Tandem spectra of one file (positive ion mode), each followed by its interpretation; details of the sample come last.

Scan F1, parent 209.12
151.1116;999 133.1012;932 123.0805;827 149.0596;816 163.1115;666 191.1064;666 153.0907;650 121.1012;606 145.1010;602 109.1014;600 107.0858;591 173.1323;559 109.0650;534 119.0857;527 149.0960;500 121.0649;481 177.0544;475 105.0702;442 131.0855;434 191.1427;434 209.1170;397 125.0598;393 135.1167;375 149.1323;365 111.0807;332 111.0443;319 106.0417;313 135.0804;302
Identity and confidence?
No annotation. Eluted at 2.8 min.

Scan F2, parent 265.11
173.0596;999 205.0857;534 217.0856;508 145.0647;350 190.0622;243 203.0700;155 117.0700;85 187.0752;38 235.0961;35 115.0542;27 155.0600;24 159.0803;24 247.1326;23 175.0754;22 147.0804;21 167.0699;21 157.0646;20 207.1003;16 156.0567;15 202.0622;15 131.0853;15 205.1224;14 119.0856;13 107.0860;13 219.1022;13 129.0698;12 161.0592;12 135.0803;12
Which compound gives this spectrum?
Likely calcium adduct ion: CaC11H19N3O2+. Eluted at 2.8 min.

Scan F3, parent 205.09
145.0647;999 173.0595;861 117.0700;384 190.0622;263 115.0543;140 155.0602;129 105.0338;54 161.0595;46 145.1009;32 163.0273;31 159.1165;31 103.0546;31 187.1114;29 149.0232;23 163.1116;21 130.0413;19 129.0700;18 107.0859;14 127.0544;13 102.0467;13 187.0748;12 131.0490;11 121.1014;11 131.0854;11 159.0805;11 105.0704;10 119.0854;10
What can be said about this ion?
Likely calcium adduct ion: CaC11H17O+. Eluted at 2.8 min.

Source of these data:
Organisms in the study include: Homo sapiens, Felis catus
Mass spectrometer: qExactive
This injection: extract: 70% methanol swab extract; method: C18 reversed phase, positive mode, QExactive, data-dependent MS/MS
Data set: Fermentation Festival Samples GNPS
